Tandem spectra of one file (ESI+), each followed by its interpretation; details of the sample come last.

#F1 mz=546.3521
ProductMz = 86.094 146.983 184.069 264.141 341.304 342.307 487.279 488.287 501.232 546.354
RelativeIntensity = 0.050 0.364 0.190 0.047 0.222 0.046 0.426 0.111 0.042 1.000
ann = - [C2H5NaO4P+] - - [C21H41O3+] - [C23H45NaO7P+ (loss of C3H9N)] - - [C26H54NNaO7P+ precursor]
ID: A weak lead: LPC 18:0, C26H54NO7P, [M+Na]+. Retention 500 s.

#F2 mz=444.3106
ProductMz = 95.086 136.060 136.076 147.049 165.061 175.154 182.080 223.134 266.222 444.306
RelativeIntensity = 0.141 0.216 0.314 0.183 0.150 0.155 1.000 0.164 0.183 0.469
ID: Tentative composition C27H42NO4+. Retention 528 s.

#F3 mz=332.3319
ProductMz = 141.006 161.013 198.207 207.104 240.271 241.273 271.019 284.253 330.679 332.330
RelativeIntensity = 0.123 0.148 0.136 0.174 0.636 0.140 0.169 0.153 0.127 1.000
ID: Ion formula C23H42N+; adduct and structure open. A better scan would help confirm this. Some main peaks are unassigned, so the spectrum may be mixed. Retention 501 s.

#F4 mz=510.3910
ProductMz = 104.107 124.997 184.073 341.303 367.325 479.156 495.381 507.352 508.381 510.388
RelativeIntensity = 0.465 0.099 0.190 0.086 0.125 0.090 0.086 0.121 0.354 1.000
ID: By mass alone: 104.107 C5H14NO+. Retention 527 s.

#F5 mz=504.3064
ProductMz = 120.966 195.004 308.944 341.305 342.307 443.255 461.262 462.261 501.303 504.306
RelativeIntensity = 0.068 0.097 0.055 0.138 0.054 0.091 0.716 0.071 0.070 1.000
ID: Ion formula C23H48NNaO7P+; adduct and structure open. A better scan would help confirm this. Retention 504 s.

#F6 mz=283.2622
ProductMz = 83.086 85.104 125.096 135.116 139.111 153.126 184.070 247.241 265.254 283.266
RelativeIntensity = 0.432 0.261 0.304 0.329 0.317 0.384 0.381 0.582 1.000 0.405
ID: Precursor loses H2O to 265.254, 2 H2O to 247.241. By mass alone: 83.086 C6H11+. Retention 512 s.

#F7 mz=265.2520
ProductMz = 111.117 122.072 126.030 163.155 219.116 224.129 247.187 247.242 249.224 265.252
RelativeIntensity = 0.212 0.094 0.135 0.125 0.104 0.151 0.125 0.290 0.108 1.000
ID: Ion formula C18H33O+; adduct and structure open. Retention 513 s.

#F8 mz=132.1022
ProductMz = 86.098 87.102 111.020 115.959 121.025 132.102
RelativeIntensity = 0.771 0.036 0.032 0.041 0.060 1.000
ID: Tentative composition C6H14NO2+. A better scan would help confirm this. Retention 530 s.

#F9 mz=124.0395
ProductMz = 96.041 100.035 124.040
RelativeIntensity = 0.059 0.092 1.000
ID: Ion formula C6H6NO2+; adduct and structure open. A better scan would help confirm this. Retention 534 s.

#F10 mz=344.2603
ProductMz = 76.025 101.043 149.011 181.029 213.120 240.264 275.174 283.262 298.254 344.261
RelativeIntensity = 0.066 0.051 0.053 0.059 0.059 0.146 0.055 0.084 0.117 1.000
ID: Tentative composition C19H38NO2S+. A better scan would help confirm this. Retention 523 s.

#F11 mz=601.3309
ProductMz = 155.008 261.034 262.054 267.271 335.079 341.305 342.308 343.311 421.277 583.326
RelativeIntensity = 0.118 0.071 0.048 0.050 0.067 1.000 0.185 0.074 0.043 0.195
ann = - - - - - [C21H41O3+] - - - [C27H52O11P+ (loss of H2O)]
ID: A weak lead: LPI 18:0, C27H53O12P, [M+H]+. A better scan would help confirm this. Retention 503 s.

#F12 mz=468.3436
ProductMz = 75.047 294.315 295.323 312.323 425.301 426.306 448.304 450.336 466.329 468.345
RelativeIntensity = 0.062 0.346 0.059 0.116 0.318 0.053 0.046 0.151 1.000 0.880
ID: Ion formula C23H51NO6P+; adduct and structure open. A better scan would help confirm this. Retention 521 s.

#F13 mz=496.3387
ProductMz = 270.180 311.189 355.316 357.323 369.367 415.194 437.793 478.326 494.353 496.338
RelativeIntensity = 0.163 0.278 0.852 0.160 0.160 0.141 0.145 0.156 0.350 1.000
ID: Tentative composition C24H51NO7P+. Retention 534 s.

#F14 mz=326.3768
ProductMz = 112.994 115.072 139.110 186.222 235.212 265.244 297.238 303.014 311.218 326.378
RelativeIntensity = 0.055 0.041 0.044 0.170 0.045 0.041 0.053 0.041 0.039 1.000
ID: Tentatively Didecyl-dimethylammonium, CCCCCCCCCC[N+](C)(C)CCCCCCCCCC or a related isomer (C22H48N, [M]+). Retention 528 s.

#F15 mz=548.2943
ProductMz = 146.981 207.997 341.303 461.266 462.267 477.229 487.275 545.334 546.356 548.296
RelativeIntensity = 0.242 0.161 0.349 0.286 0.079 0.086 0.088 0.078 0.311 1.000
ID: Ion formula C24H48NNaO9P+; adduct and structure open. Retention 503 s.

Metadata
Species: Mus musculus
Acquired on: maXis
Method: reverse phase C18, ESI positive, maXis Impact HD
Material: feces
Strain: C57Bl/6
Health: SI, NASH, obese
Time: 11 months
Treatment: high-fat diet
Extract: ethanol-water (9:1)
Antibiotics: none
Title: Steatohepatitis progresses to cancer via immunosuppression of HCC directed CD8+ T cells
